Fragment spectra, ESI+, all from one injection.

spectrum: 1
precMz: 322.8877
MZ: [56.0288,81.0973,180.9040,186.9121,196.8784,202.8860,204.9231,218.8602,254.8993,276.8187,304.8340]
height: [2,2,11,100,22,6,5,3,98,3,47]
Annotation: Likely inorganic or metal-containing ion.

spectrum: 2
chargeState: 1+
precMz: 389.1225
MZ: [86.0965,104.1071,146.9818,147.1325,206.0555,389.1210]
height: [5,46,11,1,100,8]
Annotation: Small ions: 104.1071 C5H14NO+, 86.0965 C5H12N+.

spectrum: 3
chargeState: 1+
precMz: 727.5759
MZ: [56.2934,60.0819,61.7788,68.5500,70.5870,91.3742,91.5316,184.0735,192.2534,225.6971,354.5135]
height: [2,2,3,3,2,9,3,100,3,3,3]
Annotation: C41H80N2O6P+; most likely C41H79N2O6P as [M+H]+. No structure assigned.
Annotated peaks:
- 184.0735 = C5H15NO4P+

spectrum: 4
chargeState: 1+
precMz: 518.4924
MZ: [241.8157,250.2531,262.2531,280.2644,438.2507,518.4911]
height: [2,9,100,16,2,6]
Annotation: A weak lead: Cer 34:2;O2, C34H65NO3, [M+H-H2O]+.
Annotated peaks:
- 250.2531 = C17H32N+
- 262.2531 = C18H32N+
- 280.2644 = C18H34NO+
- 518.4911 = C34H64NO2+ (precursor)

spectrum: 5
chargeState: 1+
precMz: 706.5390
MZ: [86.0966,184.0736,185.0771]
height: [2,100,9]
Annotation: C38H77NO8P+; most likely C38H76NO8P as [M+H]+. No structure assigned.
Annotated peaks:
- 184.0736 = C5H15NO4P+

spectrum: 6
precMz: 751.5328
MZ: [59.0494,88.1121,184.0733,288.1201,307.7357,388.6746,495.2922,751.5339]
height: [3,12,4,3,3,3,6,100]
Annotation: Small ions: 88.1121 C5H14N+, 59.0494 C3H7O+.

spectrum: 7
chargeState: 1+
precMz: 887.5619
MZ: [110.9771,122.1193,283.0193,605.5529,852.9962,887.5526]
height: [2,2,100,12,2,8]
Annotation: Probably PI 36:1, C45H85O13P, as [M+Na]+.
Annotated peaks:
- 283.0193 = C6H13NaO9P+
- 605.5529 = C39H73O4+
- 887.5526 = C45H85NaO13P+ (precursor)

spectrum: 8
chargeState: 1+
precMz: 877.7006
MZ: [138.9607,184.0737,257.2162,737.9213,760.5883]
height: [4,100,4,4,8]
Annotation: Probably PS O-42:1, C48H94NO9P, as [M+NH4]+.
Annotated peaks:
- 184.0737 = C5H15NO4P+

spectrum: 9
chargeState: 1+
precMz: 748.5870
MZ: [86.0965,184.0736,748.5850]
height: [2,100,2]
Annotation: C41H83NO8P+; most likely C41H82NO8P as [M+H]+. No structure assigned. Class: Glycerophospholipids.
Annotated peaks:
- 184.0736 = C5H15NO4P+
- 748.5850 = C41H83NO8P+ (precursor)

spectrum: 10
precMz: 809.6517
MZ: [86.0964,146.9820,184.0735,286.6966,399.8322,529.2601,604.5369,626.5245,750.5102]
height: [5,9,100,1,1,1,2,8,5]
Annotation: A weak lead: SM 42:4;O2, C47H89N2O6P, [M+H]+. This scan alone may not settle the call.
Annotated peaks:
- 86.0964 = C5H12N+
- 184.0735 = C5H15NO4P+

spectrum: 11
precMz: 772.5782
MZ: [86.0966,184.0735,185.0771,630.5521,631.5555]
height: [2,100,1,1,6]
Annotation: Tentative composition C43H81NO8P+. The selected precursor is its M+2 isotope peak.

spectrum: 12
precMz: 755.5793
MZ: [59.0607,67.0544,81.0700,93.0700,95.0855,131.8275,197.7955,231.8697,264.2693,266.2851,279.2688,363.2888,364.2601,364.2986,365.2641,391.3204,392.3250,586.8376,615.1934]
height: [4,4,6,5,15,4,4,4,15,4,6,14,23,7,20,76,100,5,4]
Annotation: The ion is C43H81NO7P+. The selected precursor is its M+1 isotope peak.

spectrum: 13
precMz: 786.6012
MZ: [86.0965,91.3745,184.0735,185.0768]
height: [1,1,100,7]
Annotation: The ion is C44H85NO8P+.
Annotated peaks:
- 184.0735 = C5H15NO4P+

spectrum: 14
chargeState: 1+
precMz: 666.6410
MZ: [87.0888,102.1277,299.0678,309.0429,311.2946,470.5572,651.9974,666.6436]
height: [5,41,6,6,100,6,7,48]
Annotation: Tentative composition C42H84NO4+.
Structure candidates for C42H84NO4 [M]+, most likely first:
- dimethylbis[2-(octadecanoyloxy)ethyl]azanium, CCCCCCCCCCCCCCCCCC(=O)OCC[N+](C)(C)CCOC(=O)CCCCCCCCCCCCCCCCC, p=0.22
- none of these, p=0.78
Annotated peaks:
- 102.1277 = C6H16N+
- 311.2946 = C20H39O2+
- 666.6436 = C42H84NO4+ (precursor)

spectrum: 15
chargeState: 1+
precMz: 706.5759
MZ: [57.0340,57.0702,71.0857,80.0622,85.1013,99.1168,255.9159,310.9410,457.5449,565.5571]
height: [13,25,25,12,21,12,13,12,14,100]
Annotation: A weak lead: LPE 34:0, C39H80NO7P, [M+H]+.
Annotated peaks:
- 57.0340 = C3H5O+
- 57.0702 = C4H9+
- 71.0857 = C5H11+
- 85.1013 = C6H13+
- 99.1168 = C7H15+
- 565.5571 = C37H73O3+

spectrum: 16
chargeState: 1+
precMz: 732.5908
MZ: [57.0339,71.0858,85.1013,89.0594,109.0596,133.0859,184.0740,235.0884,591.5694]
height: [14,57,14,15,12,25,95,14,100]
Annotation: The ion is C41H83NO7P+.
Annotated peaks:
- 57.0339 = C3H5O+
- 71.0858 = C5H11+
- 85.1013 = C6H13+
- 184.0740 = C5H15NO4P+

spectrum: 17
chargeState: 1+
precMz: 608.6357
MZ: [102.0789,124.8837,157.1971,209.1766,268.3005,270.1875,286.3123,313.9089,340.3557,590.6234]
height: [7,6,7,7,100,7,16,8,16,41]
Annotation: Mass differences fit H2O to 590.6234. Candidate ion formulas, none certain: C40H82NO2+ (score 0.93, explains 41%). The first would be C40H81NO2 as [M+H]+. Under C40H82NO2+: fragments: 590.6234 C40H80NO+, 268.3005 C18H38N+.

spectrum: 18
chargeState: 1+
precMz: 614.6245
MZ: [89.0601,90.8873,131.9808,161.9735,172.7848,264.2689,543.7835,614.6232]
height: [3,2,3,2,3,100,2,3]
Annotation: A weak lead: Cer 42:1;O2, C42H83NO3, [M+H-2H2O]+. Another ion of the same compound would help confirm this.
Annotated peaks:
- 264.2689 = C18H34N+
- 614.6232 = C42H80NO+ (precursor)

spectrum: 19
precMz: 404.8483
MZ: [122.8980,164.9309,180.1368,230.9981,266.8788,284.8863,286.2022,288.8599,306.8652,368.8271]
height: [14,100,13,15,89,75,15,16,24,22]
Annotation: Likely inorganic or metal-containing ion.

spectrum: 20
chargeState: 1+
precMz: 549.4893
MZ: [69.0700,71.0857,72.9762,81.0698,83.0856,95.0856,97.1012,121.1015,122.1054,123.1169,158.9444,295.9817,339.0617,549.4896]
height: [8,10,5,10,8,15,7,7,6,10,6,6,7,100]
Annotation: Tentative composition C35H65O4+.
Annotated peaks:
- 69.0700 = C5H9+
- 71.0857 = C5H11+
- 81.0698 = C6H9+
- 83.0856 = C6H11+
- 95.0856 = C7H11+
- 97.1012 = C7H13+
- 121.1015 = C9H13+
- 123.1169 = C9H15+
- 549.4896 = C35H65O4+ (precursor)

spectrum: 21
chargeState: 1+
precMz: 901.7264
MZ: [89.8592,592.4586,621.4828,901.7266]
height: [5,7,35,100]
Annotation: The ion is C57H98NaO6+. Another ion of the same compound would help confirm this.

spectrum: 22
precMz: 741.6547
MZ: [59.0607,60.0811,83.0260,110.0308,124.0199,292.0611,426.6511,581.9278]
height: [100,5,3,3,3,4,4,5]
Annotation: Small ions: 60.0811 C3H10N+, 59.0607 C2H7N2+.

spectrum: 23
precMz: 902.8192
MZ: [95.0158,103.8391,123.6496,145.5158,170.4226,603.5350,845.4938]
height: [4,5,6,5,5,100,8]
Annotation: C57H108NO6+; most likely C57H104O6 as [M+NH4]+. No structure assigned.
Annotated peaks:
- 603.5350 = C39H71O4+

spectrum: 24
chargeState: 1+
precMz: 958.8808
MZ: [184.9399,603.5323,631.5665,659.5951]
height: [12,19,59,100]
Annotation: The ion is C61H116NO6+.

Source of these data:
Species: Homo sapiens
Mass spectrometer: Thermo Q Exactive Orbitrap
Material: prostate cancer cells
Extract: butanol-methanol 1:1
Genotype: THEM6 knockout 2 (CRISPR)
Strain: 22Rv1
This injection: chromatography: Reversed phase; Acquity CSH C18 (100 x 2.1mm, 1.7um); condition: 22rv1_T6_KO2
Dataset: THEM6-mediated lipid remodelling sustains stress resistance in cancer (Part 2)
